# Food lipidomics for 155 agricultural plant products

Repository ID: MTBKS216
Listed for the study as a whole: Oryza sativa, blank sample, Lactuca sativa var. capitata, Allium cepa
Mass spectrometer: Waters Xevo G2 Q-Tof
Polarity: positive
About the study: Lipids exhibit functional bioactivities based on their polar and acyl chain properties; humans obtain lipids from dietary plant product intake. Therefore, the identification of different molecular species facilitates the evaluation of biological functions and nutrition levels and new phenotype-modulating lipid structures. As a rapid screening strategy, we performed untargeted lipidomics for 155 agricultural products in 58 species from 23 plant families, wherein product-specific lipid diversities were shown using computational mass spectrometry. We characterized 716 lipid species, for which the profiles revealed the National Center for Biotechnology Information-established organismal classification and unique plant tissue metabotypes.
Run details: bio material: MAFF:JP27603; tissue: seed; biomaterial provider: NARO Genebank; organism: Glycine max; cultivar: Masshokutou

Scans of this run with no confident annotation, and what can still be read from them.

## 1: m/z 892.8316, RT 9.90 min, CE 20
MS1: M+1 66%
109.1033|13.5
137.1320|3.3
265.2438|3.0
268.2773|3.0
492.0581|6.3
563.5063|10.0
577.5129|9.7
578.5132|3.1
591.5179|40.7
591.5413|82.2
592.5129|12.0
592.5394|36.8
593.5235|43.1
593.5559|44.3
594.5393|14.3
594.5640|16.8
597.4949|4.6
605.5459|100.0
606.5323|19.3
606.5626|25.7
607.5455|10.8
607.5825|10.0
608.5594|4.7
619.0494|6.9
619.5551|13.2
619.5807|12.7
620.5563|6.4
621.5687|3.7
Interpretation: The ion is C56H110NO6+. This scan alone may not settle the call.

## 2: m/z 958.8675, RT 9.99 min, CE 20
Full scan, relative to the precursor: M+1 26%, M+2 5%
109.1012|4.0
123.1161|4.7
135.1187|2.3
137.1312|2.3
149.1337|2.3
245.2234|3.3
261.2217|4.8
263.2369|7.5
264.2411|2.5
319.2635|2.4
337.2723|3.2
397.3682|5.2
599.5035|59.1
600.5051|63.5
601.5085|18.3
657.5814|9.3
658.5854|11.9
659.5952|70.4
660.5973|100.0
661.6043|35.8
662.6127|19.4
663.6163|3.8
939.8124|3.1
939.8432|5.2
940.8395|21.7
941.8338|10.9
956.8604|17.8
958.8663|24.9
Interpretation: The ion is C61H114NO6+. The selected precursor is its M+2 isotope peak.

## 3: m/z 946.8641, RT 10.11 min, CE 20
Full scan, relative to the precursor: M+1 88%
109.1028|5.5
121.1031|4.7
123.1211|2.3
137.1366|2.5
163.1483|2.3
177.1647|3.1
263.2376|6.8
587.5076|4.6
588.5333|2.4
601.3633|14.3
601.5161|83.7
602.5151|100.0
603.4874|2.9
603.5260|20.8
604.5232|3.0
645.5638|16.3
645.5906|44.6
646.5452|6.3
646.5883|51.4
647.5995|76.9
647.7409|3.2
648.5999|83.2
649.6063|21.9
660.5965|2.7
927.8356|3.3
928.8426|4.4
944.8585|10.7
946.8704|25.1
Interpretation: The ion is C60H114NO6+. Class: Glycerolipids. The selected precursor is its M+2 isotope peak.
